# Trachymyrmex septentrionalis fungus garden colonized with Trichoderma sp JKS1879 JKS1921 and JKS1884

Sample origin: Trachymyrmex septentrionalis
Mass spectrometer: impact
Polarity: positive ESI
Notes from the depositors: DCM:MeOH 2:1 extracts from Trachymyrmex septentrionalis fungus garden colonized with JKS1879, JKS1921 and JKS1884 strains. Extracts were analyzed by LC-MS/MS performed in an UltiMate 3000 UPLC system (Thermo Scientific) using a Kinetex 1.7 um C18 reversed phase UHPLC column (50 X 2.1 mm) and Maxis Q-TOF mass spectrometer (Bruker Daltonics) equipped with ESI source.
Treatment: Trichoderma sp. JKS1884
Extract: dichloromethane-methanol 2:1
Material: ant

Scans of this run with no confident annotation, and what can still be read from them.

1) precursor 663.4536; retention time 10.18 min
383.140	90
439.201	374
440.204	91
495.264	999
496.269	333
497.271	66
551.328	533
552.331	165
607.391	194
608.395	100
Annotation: Ion formula probably C42H64O4P+. This ion alone may not settle the call.

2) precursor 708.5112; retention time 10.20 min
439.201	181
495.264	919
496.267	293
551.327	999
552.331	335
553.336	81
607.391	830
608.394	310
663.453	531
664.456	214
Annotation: Candidate ion formulas, none certain: C37H75NO9P+ 0.10.

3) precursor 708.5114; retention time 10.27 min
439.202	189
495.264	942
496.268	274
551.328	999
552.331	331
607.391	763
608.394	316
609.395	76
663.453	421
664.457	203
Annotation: Candidate ion formulas, none certain: C37H75NO9P+ 0.09.

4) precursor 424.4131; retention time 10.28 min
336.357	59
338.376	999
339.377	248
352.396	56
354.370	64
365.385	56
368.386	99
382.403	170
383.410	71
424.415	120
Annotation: Ion formula C27H54NO2+; adduct and structure open. This scan alone may not settle the call.

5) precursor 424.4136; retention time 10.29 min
282.316	36
336.354	36
338.378	999	C23H48N+ (loss of C4H6O2)
339.381	172
340.381	33
364.387	28
368.388	46
382.405	154	C25H52NO+ (loss of C2H2O)
383.418	26
406.398	27
Annotation: Ion formula probably C27H54NO2+. This scan alone may not settle the call. Estimated probability 0.77.

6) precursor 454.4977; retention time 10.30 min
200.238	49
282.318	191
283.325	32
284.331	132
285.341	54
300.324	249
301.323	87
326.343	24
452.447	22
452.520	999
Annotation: Ion formula C30H64NO+; adduct and structure open. This scan alone may not settle the call. Much of the strong signal is not assigned to this ion.

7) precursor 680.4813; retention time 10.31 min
357.390	174
439.208	219	C26H32O4P+
495.267	999	C30H40O4P+
496.271	289
551.331	835	C34H48O4P+
552.328	180	C33H47NO4P+
607.390	550	C38H56O4P+ (loss of C4H11N)
608.390	244	C37H55NO4P+ (loss of C5H12)
663.449	270
678.706	118
Annotation: Ion formula probably C42H67NO4P+. Estimated probability 0.85.

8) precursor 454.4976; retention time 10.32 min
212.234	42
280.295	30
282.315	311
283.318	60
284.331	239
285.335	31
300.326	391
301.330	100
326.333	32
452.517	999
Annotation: Ion formula C30H64NO+; adduct and structure open. This scan alone may not settle the call.

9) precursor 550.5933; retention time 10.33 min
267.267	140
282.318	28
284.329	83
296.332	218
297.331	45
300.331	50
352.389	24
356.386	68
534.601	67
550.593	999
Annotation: Ion formula probably C37H76NO+. This scan alone may not settle the call.

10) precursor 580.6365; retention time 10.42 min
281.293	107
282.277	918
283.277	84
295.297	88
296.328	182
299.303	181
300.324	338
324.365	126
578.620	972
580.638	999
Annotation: Ion formula probably C39H82NO+. This scan alone may not settle the call.

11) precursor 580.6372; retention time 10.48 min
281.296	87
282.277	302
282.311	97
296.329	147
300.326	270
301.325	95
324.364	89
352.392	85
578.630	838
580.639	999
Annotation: Ion formula probably C39H82NO+.

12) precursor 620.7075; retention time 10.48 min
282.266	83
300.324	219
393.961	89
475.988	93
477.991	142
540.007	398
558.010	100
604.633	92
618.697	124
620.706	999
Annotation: Likely inorganic or metal-containing ion. This scan alone may not settle the call. Estimated probability 0.74.

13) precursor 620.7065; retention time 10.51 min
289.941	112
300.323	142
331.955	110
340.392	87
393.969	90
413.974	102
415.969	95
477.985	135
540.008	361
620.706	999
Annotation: Likely inorganic or metal-containing ion. This scan alone may not settle the call. Estimated probability 0.73.

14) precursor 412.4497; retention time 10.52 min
282.315	511	C19H40N+
284.337	279
300.325	593
301.328	185
338.378	411	C23H48N+ (loss of C4H10O)
340.394	261	C23H50N+ (loss of C4H8O)
356.388	999	C23H50NO+ (loss of C4H8)
357.389	315
396.420	190	C26H54NO+ (loss of CH4)
410.473	387
Annotation: Ion formula probably C27H58NO+. This scan alone may not settle the call. Estimated probability 0.81.
Possible structures for C27H58NO [M]+ (probability): 2-hydroxypropyl(trioctyl)azanium, CCCCCCCC[N+](CCCCCCCC)(CCCCCCCC)CC(C)O (0.10); not listed (0.90)

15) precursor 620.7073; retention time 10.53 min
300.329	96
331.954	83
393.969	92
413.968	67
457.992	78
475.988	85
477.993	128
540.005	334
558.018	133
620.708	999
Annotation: Likely inorganic or metal-containing ion. This scan alone may not settle the call. Estimated probability 0.73.

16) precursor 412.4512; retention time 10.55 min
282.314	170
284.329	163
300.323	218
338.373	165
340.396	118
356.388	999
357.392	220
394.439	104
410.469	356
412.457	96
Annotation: Ion formula probably C27H58NO+. This scan alone may not settle the call.

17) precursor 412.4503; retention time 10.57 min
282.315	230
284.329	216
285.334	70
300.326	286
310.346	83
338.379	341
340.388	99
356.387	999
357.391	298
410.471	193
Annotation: Ion formula probably C27H58NO+. This scan alone may not settle the call.

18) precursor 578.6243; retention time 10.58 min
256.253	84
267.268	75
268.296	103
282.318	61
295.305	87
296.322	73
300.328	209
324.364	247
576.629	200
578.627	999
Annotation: Ion formula probably C39H80NO+.

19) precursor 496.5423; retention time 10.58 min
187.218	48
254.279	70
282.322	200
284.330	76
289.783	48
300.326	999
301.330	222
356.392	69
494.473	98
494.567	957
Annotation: Ion formula probably C33H70NO+. This scan alone may not settle the call.

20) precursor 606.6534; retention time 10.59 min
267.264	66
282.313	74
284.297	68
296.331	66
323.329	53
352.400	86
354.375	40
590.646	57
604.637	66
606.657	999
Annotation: Ion formula probably C41H84NO+.

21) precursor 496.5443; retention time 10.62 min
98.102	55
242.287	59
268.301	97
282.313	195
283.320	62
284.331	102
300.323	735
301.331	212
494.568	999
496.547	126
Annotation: Ion formula C33H70NO+; adduct and structure open. This scan alone may not settle the call.

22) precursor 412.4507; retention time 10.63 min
284.332	111	C19H42N+
300.328	141	C19H42NO+
301.335	36
338.379	151	C23H48N+ (loss of C4H10O)
340.390	35
356.388	999	C23H50NO+ (loss of C4H8)
357.391	195
392.434	58
394.431	44
410.434	463
Annotation: Ion formula probably C27H58NO+. This scan alone may not settle the call. Estimated probability 0.73.

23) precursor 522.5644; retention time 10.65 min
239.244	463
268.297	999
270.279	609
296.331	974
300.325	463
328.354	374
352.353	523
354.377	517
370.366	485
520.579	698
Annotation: No confident match or formula.

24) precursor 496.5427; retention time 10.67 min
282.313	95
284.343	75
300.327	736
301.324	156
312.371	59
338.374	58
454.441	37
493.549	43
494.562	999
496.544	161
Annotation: Ion formula probably C33H70NO+. This scan alone may not settle the call.

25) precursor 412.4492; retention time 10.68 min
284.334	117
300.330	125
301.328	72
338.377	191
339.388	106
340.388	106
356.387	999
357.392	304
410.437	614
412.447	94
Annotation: Ion formula probably C27H58NO+. This scan alone may not settle the call.

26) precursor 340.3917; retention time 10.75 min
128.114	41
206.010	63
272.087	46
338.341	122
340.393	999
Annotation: Ion formula probably C23H50N+. This scan alone may not settle the call.

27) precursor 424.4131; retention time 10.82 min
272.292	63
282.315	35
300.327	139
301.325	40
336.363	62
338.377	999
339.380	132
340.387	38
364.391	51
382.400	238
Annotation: Ion formula C27H54NO2+; adduct and structure open. This scan alone may not settle the call.

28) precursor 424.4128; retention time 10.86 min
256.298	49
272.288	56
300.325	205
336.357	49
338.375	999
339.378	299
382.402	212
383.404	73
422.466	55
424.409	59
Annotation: Ion formula probably C27H54NO2+. This scan alone may not settle the call.

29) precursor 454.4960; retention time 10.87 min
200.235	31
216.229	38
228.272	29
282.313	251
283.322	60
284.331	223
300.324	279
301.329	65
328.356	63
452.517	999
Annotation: Ion formula probably C30H64NO+. This scan alone may not settle the call.

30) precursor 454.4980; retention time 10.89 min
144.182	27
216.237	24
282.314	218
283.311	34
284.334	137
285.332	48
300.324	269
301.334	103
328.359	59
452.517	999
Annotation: Ion formula probably C30H64NO+. This scan alone may not settle the call.

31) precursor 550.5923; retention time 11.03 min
267.268	209	C18H35O+
268.276	35
282.315	38	C19H40N+
296.332	397	C20H42N+
297.329	40
298.312	34	C19H40NO+
300.328	42	C19H42NO+
356.389	82	C23H50NO+
534.594	39
550.597	999	C37H76NO+ (precursor)
Annotation: Ion formula probably C37H76NO+. This scan alone may not settle the call. Estimated probability 0.68.

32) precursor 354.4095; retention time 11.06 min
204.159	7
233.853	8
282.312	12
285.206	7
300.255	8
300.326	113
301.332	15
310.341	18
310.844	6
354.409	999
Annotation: Ion formula probably C24H52N+. This scan alone may not settle the call.

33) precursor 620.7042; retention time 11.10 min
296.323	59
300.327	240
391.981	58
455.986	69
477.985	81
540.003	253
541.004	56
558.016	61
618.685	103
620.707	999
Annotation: Likely inorganic or metal-containing ion. This scan alone may not settle the call. Estimated probability 0.76.

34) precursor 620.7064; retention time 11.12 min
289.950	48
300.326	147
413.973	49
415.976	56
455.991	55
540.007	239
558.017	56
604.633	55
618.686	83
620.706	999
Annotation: Likely inorganic or metal-containing ion. This scan alone may not settle the call. Estimated probability 0.75.
